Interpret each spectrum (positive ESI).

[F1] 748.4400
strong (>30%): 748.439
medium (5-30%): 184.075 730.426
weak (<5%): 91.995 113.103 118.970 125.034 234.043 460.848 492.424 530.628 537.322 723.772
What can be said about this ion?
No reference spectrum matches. No formula scored well. Neutral losses: H2O to 730.426. Small ions: 125.034 C5H5N2O2+. It comes off at 281 s.

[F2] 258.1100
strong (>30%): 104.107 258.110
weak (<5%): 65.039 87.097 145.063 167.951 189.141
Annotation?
Tentative composition C8H21NO6P+. A better scan would help confirm this. It comes off at 286 s.
Annotated peaks: 104.107: C5H14NO+; 258.110: C8H21NO6P+ precursor

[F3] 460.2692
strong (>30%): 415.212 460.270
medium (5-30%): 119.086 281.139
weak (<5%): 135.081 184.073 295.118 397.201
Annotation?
Tentative composition C26H38NO6+. It comes off at 286 s.
Annotated peaks: 119.086: C9H11+; 281.139: C15H21O5+; 415.212: C24H31O6+; 460.270: C26H38NO6+ precursor

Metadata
Instrument: Q Exactive
Study design: LC-MS/MS data from mouse whole brain lipid extracts and lipid standard mixes were acquired to support FDR-controlled metabolite annotation for imaging mass spectrometry. The runs differ mainly in collision energy and sample type (brain extract vs standard mix).
Run type: standard
Material: lipid standard mix
Data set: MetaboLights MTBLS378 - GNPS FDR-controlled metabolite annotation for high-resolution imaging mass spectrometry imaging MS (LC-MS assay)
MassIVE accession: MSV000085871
